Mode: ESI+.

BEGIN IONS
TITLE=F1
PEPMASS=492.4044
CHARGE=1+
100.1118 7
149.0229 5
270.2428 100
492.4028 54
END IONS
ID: Small ions: 100.1118 C6H14N+. Tentative formulas, best first: C30H54NO4+ (50% of fragment height). Top candidate: [M+H]+ of C30H53NO4. tR 35.5 min.

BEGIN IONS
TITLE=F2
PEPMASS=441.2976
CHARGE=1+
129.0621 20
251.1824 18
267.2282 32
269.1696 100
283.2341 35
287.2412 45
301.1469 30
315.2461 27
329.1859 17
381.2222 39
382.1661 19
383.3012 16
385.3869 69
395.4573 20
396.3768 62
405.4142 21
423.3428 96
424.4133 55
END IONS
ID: Best ion formula, uncertain: C26H42NaO4+. Another ion of the same compound would help confirm this. tR 36.1 min.

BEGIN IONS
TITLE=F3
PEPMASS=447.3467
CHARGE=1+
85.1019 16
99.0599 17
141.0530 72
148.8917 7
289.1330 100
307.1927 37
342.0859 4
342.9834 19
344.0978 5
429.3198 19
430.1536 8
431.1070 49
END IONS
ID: Best ion formula, uncertain: C28H47O4+. Another ion of the same compound would help confirm this. Much of the strong signal is not assigned to this ion. tR 36.4 min.

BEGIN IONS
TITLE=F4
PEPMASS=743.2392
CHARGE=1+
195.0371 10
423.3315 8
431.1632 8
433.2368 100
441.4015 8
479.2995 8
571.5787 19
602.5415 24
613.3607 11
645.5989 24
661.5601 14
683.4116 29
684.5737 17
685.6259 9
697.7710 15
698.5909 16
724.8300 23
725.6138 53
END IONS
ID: Best ion formula, uncertain: C33H43O19+. Much of the strong signal is not assigned to this ion. tR 36.7 min.

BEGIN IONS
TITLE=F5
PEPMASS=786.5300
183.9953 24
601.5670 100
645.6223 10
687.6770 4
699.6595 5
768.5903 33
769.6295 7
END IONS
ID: Best ion formula, uncertain: C42H77NO10P+. A better scan would help confirm this. tR 37.0 min.

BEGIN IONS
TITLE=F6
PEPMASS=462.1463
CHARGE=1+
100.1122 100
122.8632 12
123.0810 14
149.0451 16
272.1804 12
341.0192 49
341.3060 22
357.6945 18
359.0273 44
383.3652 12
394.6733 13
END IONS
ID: Likely siloxane background ion. Confidence 0.95. tR 37.0 min.

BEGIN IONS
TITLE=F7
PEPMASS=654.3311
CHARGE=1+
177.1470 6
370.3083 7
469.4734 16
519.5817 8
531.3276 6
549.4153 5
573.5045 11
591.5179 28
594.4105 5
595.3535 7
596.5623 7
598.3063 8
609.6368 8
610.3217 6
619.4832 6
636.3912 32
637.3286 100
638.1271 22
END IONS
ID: Best ion formula, uncertain: C33H54NO8P2+. Another ion of the same compound would help confirm this. tR 37.1 min.

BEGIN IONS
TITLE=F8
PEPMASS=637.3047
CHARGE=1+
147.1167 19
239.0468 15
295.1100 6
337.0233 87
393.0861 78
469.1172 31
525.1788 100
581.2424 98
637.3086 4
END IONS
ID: Mass differences fit C4H8 to 581.2424. Peaks explained: 581.2424 C29H43O8P2+, 525.1788 C25H35O8P2+, 469.1172 C21H27O8P2+, 393.0861 C15H23O8P2+, 337.0233 C11H15O8P2+, 147.1167 C11H15+. Tentatively CC(C)(C)c1ccc(OP2(=O)OCC3(CO2)COP(=O)(Oc2ccc(C(C)(C)C)cc2C(C)(C)C)OC3)c(C(C)(C)C)c1 or a related isomer (C33H50O8P2, [M+H]+). Class: Organic phosphoric acids and derivatives. Confidence 0.50. tR 37.1 min.
Structure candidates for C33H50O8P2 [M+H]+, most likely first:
- CC(C)(C)c1ccc(OP2(=O)OCC3(CO2)COP(=O)(Oc2ccc(C(C)(C)C)cc2C(C)(C)C)OC3)c(C(C)(C)C)c1: 0.38
- other: 0.62

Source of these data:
Sample origin: Mus musculus
MS platform: LTQ Orbitrap Velos
Study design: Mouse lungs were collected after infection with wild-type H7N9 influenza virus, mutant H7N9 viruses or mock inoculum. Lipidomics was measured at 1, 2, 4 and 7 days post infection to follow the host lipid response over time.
Material: lung
Time: 4 days
Method: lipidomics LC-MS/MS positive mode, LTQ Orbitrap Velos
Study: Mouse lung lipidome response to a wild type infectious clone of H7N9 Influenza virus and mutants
Keywords: omics, lipidomics, H7N9
Accession: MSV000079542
